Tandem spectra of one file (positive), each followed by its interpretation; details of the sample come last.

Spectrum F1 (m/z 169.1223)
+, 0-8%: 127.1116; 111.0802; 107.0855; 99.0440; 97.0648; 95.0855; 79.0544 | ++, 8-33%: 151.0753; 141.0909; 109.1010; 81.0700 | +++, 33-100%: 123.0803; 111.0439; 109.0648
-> Ion C10H17O2+, likely [M+H]+ of C10H16O2; structure open. Estimated probability 0.89. Observed at 3.4 min.
Peak formulas, by exact mass: 81.0700: C6H9+ (loss of C4H8O2) | 95.0855: C7H11+ (loss of C3H6O2) | 99.0440: C5H7O2+ (loss of C5H10) | 107.0855: C8H11+ (loss of C2H6O2) | 109.0648: C7H9O+ (loss of C3H8O) | 109.1010: C8H13+ (loss of C2H4O2) | 111.0439: C6H7O2+ (loss of C4H10) | 141.0909: C8H13O2+ (loss of C2H4)
Ranked candidates for C10H16O2 [M+H]+: diosphenol, CC1=C(O)C(=O)C(C(C)C)CC1 0.05 | Geranic acid, CC(C)=CCCC(C)=CC(=O)O 0.05 | Massoia lactone, CCCCCC1CC=CC(=O)O1 0.04 | other 0.86

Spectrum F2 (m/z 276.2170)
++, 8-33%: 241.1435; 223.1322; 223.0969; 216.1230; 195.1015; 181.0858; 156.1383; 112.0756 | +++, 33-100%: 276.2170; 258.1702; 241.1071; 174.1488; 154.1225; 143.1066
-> Ion formula probably C14H30NO4+. This scan alone may not settle the call. Observed at 3.6 min.

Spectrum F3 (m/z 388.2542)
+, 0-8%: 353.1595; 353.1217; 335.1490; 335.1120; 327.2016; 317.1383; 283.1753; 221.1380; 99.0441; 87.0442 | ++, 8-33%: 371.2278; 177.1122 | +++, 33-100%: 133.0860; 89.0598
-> Likely Octaethylene glycol, OCCOCCOCCOCCOCCOCCOCCOCCO (C16H34O9, [M+NH4]+). Estimated probability 0.89. Observed at 3.6 min.
Peak formulas, by exact mass: 87.0442: C4H7O2+ | 89.0598: C4H9O2+ (piece *CCOCCO) | 177.1122: C8H17O4+ (piece *CCOCCOCCOCCO) | 371.2278: C16H35O9+ (loss of NH3)
Ranked candidates for C16H34O9 [M+NH4]+: Octaethylene glycol, OCCOCCOCCOCCOCCOCCOCCOCCO 0.89 | other 0.11

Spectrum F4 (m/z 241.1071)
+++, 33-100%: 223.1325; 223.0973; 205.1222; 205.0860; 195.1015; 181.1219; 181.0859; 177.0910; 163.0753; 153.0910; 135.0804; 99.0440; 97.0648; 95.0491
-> Ion C12H17O5+, likely [M+H]+ of C12H16O5; structure open. Estimated probability 0.79. Observed at 3.6 min.
Peak formulas, by exact mass: 95.0491: C6H7O+ (loss of C6H10O4) | 97.0648: C6H9O+ (loss of C6H8O4) | 99.0440: C5H7O2+ (loss of C7H10O3) | 163.0753: C10H11O2+ (loss of C2H6O3) | 177.0910: C11H13O2+ (loss of CH2O2 + H2O) | 181.0859: C10H13O3+ (loss of C2H4O2) | 195.1015: C11H15O3+ (loss of CH2O2) | 205.0860: C12H13O3+ (loss of 2 H2O) | 223.0973: C12H15O4+ (loss of H2O)

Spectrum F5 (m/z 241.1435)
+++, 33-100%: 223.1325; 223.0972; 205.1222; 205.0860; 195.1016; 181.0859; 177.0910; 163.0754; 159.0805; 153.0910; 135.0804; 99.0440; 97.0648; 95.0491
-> The ion is C13H21O4+. This scan alone may not settle the call. Estimated probability 0.97. Observed at 3.6 min.
Peak formulas, by exact mass: 95.0491: C6H7O+ (loss of C7H14O3) | 97.0648: C6H9O+ (loss of C7H12O3) | 99.0440: C5H7O2+ (loss of C8H14O2) | 159.0805: C11H11O+ (loss of C2H10O3) | 163.0754: C10H11O2+ (loss of C3H10O2) | 177.0910: C11H13O2+ (loss of C2H8O2) | 181.0859: C10H13O3+ (loss of C3H8O) | 195.1016: C11H15O3+ (loss of C2H6O) | 205.1222: C13H17O2+ (loss of 2 H2O) | 223.1325: C13H19O3+ (loss of H2O)

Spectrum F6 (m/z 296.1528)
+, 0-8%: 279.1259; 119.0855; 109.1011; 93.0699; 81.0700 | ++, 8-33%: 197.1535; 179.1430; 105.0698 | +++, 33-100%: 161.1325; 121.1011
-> Ion formula probably C12H26NO5S+. Estimated probability 0.55. Observed at 3.6 min.
Peak formulas, by exact mass: 81.0700: C6H9+ | 105.0698: C8H9+ (loss of C4H17NO5S) | 119.0855: C9H11+ (loss of C3H15NO5S) | 161.1325: C12H17+ (loss of H9NO5S) | 197.1535: C12H21O2+ (loss of H5NO3S) | 279.1259: C12H23O5S+ (loss of NH3)

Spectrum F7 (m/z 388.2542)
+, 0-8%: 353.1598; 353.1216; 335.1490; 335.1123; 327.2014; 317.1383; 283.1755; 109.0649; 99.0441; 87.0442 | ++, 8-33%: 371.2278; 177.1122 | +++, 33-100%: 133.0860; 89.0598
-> Likely Octaethylene glycol, OCCOCCOCCOCCOCCOCCOCCOCCO (C16H34O9, [M+NH4]+). Estimated probability 0.88. Observed at 3.7 min.
Peak formulas, by exact mass: 87.0442: C4H7O2+ | 89.0598: C4H9O2+ (piece *CCOCCO) | 177.1122: C8H17O4+ (piece *CCOCCOCCOCCO) | 371.2278: C16H35O9+ (loss of NH3)
Ranked candidates for C16H34O9 [M+NH4]+: Octaethylene glycol, OCCOCCOCCOCCOCCOCCOCCOCCO 0.88 | other 0.12

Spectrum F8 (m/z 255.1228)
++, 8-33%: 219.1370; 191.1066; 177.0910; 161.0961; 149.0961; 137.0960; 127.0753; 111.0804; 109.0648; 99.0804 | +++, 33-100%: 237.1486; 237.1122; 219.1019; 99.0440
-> Ion C13H19O5+, likely [M+H]+ of C13H18O5; structure open. Estimated probability 0.85. Observed at 3.7 min.
Peak formulas, by exact mass: 99.0440: C5H7O2+ (loss of C8H12O3) | 99.0804: C6H11O+ (loss of C7H8O4) | 109.0648: C7H9O+ (loss of C6H10O4) | 111.0804: C7H11O+ (loss of C6H8O4) | 161.0961: C11H13O+ (loss of C2H6O4) | 177.0910: C11H13O2+ (loss of C2H6O3) | 191.1066: C12H15O2+ (loss of CH2O2 + H2O) | 219.1019: C13H15O3+ (loss of 2 H2O) | 237.1122: C13H17O4+ (loss of H2O)

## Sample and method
Source given for the study: environmental samples
MS platform: Q Exactive
Study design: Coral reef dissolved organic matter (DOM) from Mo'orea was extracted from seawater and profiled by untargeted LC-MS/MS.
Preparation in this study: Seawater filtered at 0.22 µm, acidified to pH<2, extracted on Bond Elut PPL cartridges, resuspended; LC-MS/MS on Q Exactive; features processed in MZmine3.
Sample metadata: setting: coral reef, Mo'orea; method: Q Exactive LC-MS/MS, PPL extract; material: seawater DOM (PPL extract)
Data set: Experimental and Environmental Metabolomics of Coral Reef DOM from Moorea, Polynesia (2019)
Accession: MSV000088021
